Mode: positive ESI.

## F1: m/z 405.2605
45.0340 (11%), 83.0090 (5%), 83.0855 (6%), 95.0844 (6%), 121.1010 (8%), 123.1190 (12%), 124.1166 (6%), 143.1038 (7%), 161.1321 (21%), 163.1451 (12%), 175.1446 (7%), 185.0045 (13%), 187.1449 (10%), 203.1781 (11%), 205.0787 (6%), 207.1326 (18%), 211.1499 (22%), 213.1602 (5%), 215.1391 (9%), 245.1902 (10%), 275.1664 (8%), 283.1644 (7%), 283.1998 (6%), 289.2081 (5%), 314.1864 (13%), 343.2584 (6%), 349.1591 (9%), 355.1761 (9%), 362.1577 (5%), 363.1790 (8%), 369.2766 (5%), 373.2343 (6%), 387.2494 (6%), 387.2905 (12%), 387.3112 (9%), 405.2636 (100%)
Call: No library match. Formula: undetermined. Mass differences fit H2O to 387.2494, CH4O to 373.2343. Fragments with one fitting formula: 161.1321 C12H17+, 121.1010 C9H13+, 83.0855 C6H11+, 45.0340 C2H5O+.

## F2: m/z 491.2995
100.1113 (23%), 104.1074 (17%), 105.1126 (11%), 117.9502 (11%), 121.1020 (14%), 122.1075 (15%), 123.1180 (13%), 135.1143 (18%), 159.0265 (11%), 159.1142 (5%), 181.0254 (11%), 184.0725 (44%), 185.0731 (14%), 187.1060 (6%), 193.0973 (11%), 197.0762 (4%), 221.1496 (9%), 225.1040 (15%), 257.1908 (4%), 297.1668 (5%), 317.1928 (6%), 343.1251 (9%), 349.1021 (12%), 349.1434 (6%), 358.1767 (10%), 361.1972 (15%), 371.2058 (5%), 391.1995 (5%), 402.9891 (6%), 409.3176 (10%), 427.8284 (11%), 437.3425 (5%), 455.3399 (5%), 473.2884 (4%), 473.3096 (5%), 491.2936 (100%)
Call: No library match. Formula: undetermined. Fragments with one fitting formula: 105.1126 C3H13N4+, 104.1074 C5H14NO+, 100.1113 C6H14N+. Possible markers: 104.1074 (choline).

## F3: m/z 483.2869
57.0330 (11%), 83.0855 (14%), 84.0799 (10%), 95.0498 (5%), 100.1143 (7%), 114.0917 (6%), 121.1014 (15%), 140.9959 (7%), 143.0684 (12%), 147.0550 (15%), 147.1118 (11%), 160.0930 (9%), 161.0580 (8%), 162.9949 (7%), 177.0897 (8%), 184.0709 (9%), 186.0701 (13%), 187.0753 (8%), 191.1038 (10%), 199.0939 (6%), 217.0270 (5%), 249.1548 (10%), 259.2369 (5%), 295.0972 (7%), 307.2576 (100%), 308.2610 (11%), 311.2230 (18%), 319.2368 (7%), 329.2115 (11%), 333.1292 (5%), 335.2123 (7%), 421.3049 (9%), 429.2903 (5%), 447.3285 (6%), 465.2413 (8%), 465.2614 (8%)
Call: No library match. Formula: undetermined. Fragments with one fitting formula: 147.1118 C6H15N2O2+, 121.1014 C9H13+, 114.0917 C6H12NO+, 95.0498 C6H7O+, 84.0799 C5H10N+, 83.0855 C6H11+, 57.0330 C3H5O+.

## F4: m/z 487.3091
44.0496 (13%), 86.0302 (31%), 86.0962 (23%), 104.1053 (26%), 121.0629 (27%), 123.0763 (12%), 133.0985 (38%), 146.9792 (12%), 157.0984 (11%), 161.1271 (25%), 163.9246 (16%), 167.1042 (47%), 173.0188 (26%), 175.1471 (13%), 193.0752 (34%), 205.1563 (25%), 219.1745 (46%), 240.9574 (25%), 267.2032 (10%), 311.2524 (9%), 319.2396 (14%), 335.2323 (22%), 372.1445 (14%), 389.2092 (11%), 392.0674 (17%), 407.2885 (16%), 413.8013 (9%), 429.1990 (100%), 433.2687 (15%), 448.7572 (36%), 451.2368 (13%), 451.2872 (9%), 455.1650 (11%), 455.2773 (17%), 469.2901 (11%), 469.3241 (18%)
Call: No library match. Formula: undetermined. Fragments with one fitting formula: 86.0962 C5H12N+, 44.0496 C2H6N+. Possible markers: 86.0962 (leucine or isoleucine immonium).

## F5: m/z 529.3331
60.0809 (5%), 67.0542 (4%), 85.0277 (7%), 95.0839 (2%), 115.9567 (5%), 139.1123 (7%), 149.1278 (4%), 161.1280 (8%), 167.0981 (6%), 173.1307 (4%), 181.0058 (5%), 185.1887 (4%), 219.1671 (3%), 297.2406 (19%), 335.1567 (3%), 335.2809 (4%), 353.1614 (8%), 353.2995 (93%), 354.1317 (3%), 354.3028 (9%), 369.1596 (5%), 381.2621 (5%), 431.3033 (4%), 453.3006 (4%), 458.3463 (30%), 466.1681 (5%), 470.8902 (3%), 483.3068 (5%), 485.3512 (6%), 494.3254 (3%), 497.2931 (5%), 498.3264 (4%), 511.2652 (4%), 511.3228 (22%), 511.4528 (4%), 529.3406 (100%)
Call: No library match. Formula: undetermined. Mass differences fit H2O to 511.3228. Fragments with one fitting formula: 139.1123 C9H15O+, 85.0277 C4H5O2+, 60.0809 C3H10N+.

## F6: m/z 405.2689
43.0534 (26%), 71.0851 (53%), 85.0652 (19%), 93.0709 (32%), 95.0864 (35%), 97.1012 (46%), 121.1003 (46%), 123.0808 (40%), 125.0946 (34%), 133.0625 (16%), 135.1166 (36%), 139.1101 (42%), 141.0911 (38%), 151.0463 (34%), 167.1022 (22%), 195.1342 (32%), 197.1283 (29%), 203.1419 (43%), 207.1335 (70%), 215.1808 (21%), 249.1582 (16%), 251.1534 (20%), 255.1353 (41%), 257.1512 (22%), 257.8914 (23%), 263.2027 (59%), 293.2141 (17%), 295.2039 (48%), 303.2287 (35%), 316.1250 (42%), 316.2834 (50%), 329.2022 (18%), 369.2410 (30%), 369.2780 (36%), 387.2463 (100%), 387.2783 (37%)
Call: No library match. Formula: undetermined. Fragments with one fitting formula: 141.0911 C8H13O2+, 135.1166 C10H15+, 123.0808 C8H11O+, 121.1003 C9H13+, 97.1012 C7H13+, 85.0652 C5H9O+, 71.0851 C5H11+, 43.0534 C3H7+.

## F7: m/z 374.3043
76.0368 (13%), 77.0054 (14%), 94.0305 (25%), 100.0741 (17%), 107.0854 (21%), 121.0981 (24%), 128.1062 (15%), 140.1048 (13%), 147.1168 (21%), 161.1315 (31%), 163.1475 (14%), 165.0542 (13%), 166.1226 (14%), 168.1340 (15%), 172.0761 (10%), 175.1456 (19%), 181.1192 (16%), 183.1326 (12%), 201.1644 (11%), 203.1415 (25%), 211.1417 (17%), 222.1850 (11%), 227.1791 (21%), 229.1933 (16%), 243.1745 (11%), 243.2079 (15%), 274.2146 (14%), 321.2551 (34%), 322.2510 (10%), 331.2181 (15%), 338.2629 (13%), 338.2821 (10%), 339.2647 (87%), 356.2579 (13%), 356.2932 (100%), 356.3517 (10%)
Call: The ion is C24H40NO2+.

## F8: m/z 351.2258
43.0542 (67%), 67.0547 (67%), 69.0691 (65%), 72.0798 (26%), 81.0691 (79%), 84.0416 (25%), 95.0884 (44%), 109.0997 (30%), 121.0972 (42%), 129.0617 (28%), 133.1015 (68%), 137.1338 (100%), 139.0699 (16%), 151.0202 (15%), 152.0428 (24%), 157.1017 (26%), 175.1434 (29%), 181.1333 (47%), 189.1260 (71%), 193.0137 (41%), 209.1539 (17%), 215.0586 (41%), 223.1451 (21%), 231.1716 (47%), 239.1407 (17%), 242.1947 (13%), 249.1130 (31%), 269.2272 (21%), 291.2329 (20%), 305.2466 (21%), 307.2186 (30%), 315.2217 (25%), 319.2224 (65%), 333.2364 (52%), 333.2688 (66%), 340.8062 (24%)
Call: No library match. Formula: undetermined. Fragments with one fitting formula: 133.1015 C10H13+, 121.0972 C4H13N2O2+, 81.0691 C6H9+, 69.0691 C5H9+, 67.0547 C5H7+, 43.0542 C3H7+.

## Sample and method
Organism or sample type: Homo sapiens
Instrument: 6545 Q-TOF LC/MS
Dataset: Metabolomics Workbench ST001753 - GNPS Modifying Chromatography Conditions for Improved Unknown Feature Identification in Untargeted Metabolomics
Keywords: GNPS
